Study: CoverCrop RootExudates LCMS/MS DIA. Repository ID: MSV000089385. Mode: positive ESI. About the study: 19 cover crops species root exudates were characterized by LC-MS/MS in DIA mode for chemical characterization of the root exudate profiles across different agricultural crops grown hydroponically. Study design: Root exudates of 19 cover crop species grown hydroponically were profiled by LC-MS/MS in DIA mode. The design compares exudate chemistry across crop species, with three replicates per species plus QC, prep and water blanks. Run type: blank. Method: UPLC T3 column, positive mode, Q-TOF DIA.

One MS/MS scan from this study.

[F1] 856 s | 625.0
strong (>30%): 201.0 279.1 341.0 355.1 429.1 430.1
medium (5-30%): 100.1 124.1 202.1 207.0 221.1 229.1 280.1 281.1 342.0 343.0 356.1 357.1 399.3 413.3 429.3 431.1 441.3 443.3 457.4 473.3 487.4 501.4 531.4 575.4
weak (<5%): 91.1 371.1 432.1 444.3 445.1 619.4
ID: Likely siloxane background ion. A better scan would help confirm this. (p = 0.93)
